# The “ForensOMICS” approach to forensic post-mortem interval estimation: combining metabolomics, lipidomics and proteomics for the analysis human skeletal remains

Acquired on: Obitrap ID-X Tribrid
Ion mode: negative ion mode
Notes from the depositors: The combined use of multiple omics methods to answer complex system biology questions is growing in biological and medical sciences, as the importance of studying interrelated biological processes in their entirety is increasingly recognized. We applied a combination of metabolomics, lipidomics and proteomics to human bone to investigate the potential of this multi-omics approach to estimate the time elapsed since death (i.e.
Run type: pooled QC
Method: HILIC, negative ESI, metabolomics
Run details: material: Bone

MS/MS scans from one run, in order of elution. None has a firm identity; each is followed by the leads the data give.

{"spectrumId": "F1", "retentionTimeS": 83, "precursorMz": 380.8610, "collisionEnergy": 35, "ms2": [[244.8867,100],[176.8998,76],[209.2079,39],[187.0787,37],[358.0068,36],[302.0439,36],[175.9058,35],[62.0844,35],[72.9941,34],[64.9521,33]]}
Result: Reads as inorganic or metal-containing ion. A better scan would help confirm this.

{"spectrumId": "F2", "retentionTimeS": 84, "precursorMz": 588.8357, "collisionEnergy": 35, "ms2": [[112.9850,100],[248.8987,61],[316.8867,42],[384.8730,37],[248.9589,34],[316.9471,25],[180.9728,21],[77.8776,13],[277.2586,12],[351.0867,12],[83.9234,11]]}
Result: Reads as inorganic or metal-containing ion. The spectrum may be mixed.

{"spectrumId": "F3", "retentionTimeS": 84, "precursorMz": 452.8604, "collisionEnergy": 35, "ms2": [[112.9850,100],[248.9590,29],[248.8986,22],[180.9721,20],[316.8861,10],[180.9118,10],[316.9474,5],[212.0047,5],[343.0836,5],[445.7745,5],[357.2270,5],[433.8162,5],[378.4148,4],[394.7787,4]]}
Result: Reads as inorganic or metal-containing ion. The spectrum may be mixed.

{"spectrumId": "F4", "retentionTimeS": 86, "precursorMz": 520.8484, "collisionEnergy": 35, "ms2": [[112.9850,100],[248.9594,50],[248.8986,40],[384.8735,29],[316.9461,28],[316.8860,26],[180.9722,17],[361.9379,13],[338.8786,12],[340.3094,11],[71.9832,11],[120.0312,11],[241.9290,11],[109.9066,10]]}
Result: Reads as inorganic or metal-containing ion. The spectrum may be mixed.

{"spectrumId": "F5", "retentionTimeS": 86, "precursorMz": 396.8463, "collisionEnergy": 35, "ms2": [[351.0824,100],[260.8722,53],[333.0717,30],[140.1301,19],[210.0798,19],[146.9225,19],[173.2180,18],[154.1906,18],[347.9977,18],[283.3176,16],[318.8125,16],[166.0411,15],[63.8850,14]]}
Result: Reads as inorganic or metal-containing ion. A better scan would help confirm this. The spectrum may be mixed.

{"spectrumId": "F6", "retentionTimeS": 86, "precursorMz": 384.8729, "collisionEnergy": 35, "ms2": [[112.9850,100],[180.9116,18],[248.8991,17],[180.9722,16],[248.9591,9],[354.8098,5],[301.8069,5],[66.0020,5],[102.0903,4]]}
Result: Reads as inorganic or metal-containing ion. The spectrum may be mixed.

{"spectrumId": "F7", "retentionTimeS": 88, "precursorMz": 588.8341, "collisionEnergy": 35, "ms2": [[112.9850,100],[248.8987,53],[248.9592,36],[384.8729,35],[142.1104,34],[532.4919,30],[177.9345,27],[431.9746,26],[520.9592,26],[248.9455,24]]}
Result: Reads as inorganic or metal-containing ion. The spectrum may be mixed.

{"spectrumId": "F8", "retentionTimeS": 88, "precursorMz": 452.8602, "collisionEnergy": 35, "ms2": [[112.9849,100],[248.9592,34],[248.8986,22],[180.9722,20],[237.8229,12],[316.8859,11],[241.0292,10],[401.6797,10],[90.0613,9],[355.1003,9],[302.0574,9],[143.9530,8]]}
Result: Reads as inorganic or metal-containing ion. The spectrum may be mixed.

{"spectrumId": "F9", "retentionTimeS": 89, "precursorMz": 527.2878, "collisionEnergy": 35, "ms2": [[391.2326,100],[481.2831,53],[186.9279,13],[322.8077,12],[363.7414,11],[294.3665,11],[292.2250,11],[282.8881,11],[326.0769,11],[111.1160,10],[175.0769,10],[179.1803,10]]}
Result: Neutral losses: CH2O2 to 481.2831. Ranked ion formulas (unconfirmed): C26H44N2O7P-, score 0.17.

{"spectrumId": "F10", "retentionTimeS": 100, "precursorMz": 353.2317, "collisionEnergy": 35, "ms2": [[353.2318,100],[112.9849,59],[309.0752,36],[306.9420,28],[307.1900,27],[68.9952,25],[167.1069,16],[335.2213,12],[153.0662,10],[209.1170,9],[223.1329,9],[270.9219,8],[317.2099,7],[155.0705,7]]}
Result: Composition C20H33O5-; not identified further. A better scan would help confirm this.

{"spectrumId": "F11", "precursorCharge": "1-", "retentionTimeS": 101, "precursorMz": 641.4611, "collisionEnergy": 35, "ms2": [[641.4610,100,"C36H65O9- (precursor)"],[329.2318,92,"C18H33O5-"],[112.9849,17],[171.1019,15,"C9H15O3-"],[311.2210,13,"C18H31O4-"],[211.1327,11,"C12H19O3-"],[293.2112,7,"C18H29O3-"],[229.1427,6,"C12H21O4-"],[595.3243,5],[309.2054,4,"C18H29O4-"],[139.1121,4],[313.2362,3],[291.1948,3],[368.9766,3]]}
Result: Tentative composition C36H65O9-.

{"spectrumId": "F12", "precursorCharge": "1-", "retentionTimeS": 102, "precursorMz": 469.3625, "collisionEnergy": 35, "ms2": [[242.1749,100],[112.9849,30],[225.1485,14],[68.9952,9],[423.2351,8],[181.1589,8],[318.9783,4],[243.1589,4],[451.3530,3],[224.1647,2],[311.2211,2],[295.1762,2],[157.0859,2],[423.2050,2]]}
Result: Ranked ion formulas (unconfirmed): C26H49N2O5-, score 0.63. If right, neutral C26H50N2O5, [M-H]-. If C26H49N2O5-: fragment formulas: 243.1589 C13H23O4-, 242.1749 C13H24NO3-, 225.1485 C13H21O3-, 181.1589 C12H21O-.

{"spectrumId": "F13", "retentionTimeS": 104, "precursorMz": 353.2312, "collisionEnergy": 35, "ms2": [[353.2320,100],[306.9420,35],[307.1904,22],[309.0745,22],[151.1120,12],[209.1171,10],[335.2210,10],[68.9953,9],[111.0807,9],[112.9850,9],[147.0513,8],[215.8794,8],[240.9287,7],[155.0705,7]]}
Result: Tentative composition C20H33O5-. A better scan would help confirm this.

{"spectrumId": "F14", "precursorCharge": "1-", "retentionTimeS": 106, "precursorMz": 623.4500, "collisionEnergy": 35, "ms2": [[265.1466,100],[623.4507,93,"C36H63O8- (precursor)"],[311.2214,86,"C18H31O4-"],[311.1675,71,"C13H27O8-"],[293.2111,29,"C18H29O3-"],[313.2366,27,"C18H33O4-"],[279.1620,26],[297.1520,25,"C12H25O8-"],[329.2318,23,"C18H33O5-"],[266.1502,19],[112.9849,14],[171.1017,14,"C9H15O3-"],[309.2054,11,"C18H29O4-"],[295.2261,9,"C18H31O3-"]]}
Result: Tentative composition C36H63O8-. A better scan would help confirm this.

{"spectrumId": "F15", "precursorCharge": "1-", "retentionTimeS": 106, "precursorMz": 421.2245, "collisionEnergy": 35, "ms2": [[421.2245,100,"C20H37O7S- (precursor)"],[80.9645,70,"HO3S-"],[375.2726,33],[353.1962,8],[357.2619,5,"C20H37O5- (O2S lost)"],[112.9849,5],[375.2021,3],[345.1909,3],[307.1867,2],[375.1677,2],[192.2453,2],[357.0098,2],[290.2903,2]]}
Result: Likely formula C20H38O7S ([M-H]-, ion C20H37O7S-).
Structure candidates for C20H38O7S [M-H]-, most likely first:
Docusate, CCCCC(CC)COC(=O)CC(C(=O)OCC(CC)CCCC)S(=O)(=O)O 26%
1,4-dioctoxy-1,4-dioxobutane-2-sulfonic acid, CCCCCCCCOC(=O)CC(C(=O)OCCCCCCCC)S(=O)(=O)O 10%
2,3-bis(2-ethylhexyl)-2-sulfobutanedioic acid, CCCCC(CC)CC(C(=O)O)C(CC(CC)CCCC)(C(=O)O)S(=O)(=O)O 8%
something else 56%

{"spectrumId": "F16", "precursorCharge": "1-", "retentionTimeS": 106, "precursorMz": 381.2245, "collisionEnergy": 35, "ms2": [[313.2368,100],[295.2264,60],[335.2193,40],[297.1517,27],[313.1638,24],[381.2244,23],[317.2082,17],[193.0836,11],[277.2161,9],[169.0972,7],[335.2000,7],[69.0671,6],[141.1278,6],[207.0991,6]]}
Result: Neutral losses: CH2O2 to 335.2193. The spectrum may be mixed.

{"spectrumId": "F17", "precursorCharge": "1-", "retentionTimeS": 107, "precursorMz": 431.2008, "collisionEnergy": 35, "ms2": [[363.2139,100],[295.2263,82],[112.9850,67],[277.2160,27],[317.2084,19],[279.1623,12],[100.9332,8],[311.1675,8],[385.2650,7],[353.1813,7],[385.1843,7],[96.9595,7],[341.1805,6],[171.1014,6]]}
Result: Probably not a sample metabolite as such: magnesium adduct ion, MgC15H36N2O8Cl-.

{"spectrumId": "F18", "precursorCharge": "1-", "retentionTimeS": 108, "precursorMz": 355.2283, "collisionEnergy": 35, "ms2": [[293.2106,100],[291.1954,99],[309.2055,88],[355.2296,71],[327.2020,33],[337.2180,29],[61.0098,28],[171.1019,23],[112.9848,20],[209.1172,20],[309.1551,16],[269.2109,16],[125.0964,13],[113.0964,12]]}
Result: Tentative composition C20H33O5-. What was isolated is the M+2 isotope of that ion. The spectrum may be mixed.

{"spectrumId": "F19", "precursorCharge": "1-", "retentionTimeS": 108, "precursorMz": 607.4551, "collisionEnergy": 35, "ms2": [[295.2264,100,"C18H31O3-"],[311.1673,84],[293.2109,84,"C18H29O3-"],[265.1465,69],[607.4552,58,"C36H63O7- (precursor)"],[311.2214,39,"C18H31O4-"],[279.1622,29],[313.2370,16,"C18H33O4-"],[277.1830,16],[293.1776,14],[297.1515,14],[112.9849,13],[266.1502,9],[291.1981,9,"C18H27O3-"]]}
Result: Composition C36H63O7-; not identified further. A better scan would help confirm this.

{"spectrumId": "F20", "retentionTimeS": 109, "precursorMz": 371.2785, "collisionEnergy": 35, "ms2": [[371.2785,100,"C21H39O5- (precursor)"],[171.1017,24,"C9H15O3-"],[325.1866,19],[325.2227,19],[211.1327,10,"C12H19O3-"],[253.1796,8,"C15H25O3-"],[139.1120,7,"C9H15O-"],[271.1893,6,"C15H27O4-"],[311.2220,3,"C18H31O4- (C3H8O lost)"],[293.1247,3],[179.9948,3],[185.1168,3,"C10H17O3-"],[265.1454,3],[293.2097,3,"C18H29O3- (C3H10O2 lost)"]]}
Result: Likely formula C21H40O5 ([M-H]-, ion C21H39O5-). A better scan would help confirm this.

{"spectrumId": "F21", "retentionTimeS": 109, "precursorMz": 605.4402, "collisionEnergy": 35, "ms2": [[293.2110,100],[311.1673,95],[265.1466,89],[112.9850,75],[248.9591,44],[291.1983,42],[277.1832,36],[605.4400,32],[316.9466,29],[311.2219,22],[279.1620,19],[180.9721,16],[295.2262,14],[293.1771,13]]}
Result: Tentative composition C36H61O7-. This ion alone may not settle the call. The spectrum may be mixed.

{"spectrumId": "F22", "retentionTimeS": 109, "precursorMz": 472.2760, "collisionEnergy": 35, "ms2": [[426.2703,100,"C20H36N5O5- (CH2O2 lost)"],[426.3070,96],[394.2086,20,"C18H28N5O5- (C3H10O2 lost)"],[256.2017,17,"C13H26N3O2-"],[426.2364,15,"C19H32N5O6- (C2H6O lost)"],[158.9749,14],[369.2875,11,"C19H37N4O3-"],[311.1670,11],[254.1507,11,"C12H20N3O3-"],[211.2356,11],[248.8214,10],[256.1646,10,"C12H22N3O3-"],[323.8397,10],[242.1865,10,"C12H24N3O2-"]]}
Result: Tentative composition C21H38N5O7-. A better scan would help confirm this. The spectrum may be mixed.

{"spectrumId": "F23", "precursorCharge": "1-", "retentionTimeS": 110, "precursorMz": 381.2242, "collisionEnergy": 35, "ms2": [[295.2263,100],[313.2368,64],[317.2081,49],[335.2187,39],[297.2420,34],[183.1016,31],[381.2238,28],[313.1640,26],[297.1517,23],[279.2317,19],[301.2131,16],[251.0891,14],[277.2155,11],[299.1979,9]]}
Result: Neutral losses: CH2O2 to 335.2187, CH2O2 + H2O to 317.2081.

{"spectrumId": "F24", "precursorCharge": "1-", "retentionTimeS": 112, "precursorMz": 698.4432, "collisionEnergy": 35, "ms2": [[608.4164,100],[311.1693,38],[325.1848,19],[295.2275,16,"C18H31O3-"],[265.1487,16],[312.1709,14],[277.1844,11,"C11H25N4O4-"],[400.0959,11],[297.1525,11],[621.4940,9],[279.1629,8,"C17H19N4-"],[652.3912,8,"C32H54N5O9- (CH6N2 lost)"],[293.2113,8],[399.3573,7,"C23H47N2O3-"]]}
Result: Likely formula C32H59N7O7 ([M+HCOO]-, ion C33H60N7O9-). A better scan would help confirm this.

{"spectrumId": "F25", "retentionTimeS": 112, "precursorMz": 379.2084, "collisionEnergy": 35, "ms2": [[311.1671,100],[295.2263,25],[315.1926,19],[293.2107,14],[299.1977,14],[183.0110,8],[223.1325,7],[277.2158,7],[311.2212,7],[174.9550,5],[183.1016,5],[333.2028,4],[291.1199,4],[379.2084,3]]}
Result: Neutral losses: CH2O2 + H2O to 315.1926. Ranked ion formulas (unconfirmed): C21H31O6-, score 0.26.

{"spectrumId": "F26", "precursorCharge": "1-", "retentionTimeS": 113, "precursorMz": 625.4656, "collisionEnergy": 35, "ms2": [[295.2265,100,"C18H31O3-"],[311.1675,31,"C13H27O8-"],[313.2370,21,"C18H33O4-"],[293.2110,15,"C18H29O3-"],[315.2530,15,"C18H35O4-"],[291.1983,10,"C18H27O3-"],[277.2161,7,"C18H29O2-"],[325.1831,7,"C14H29O8-"],[171.1018,5,"C9H15O3-"],[315.1931,5,"C20H27O3-"],[293.1779,4],[265.1477,4],[195.1382,3],[314.2418,3]]}
Result: Tentative composition C36H65O8-. This ion alone may not settle the call.

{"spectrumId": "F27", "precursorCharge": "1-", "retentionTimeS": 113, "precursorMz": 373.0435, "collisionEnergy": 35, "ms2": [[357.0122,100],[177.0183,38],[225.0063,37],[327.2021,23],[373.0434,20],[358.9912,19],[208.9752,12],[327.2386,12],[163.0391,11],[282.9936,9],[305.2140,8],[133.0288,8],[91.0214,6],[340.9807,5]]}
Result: Ranked ion formulas (unconfirmed): C16H13N4O3S2-, score 0.18.

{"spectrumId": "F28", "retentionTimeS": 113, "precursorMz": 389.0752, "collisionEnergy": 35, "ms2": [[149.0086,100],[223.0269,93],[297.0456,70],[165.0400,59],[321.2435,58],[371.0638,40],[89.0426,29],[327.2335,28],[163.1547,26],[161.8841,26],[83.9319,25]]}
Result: Neutral losses: H2O to 371.0638.

{"spectrumId": "F29", "retentionTimeS": 114, "precursorMz": 677.4072, "collisionEnergy": 35, "ms2": [[325.1830,100,"C14H29O8-"],[291.1986,34],[293.1777,28],[295.2261,20,"C18H31O3-"],[265.1468,19],[311.1671,15],[479.2485,14,"C22H39O11-"],[656.5397,11],[532.7230,11],[661.5094,10],[181.1405,10],[157.8354,10],[238.9034,10]]}
Result: Tentatively CCCCCCCCCC(CC(=O)OC(CCCCCCC)CC(=O)O)OC1OC(C)C(O)C(O)C1OC1OC(C)C(O)C(O)C1O or a related isomer (C34H62O13, [M-H]-). Likely class: Fatty Acyls. A better scan would help confirm this.
Structure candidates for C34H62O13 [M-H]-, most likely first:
CCCCCCCCCC(CC(=O)O)OC(=O)CC(CCCCCCC)OC1OC(C)C(O)C(O)C1OC1OC(C)C(O)C(O)C1O 19%
CCCCCCCCCC(CC(=O)OC(CCCCCCC)CC(=O)O)OC1OC(C)C(O)C(O)C1OC1OC(C)C(O)C(O)C1O 4%
something else 77%
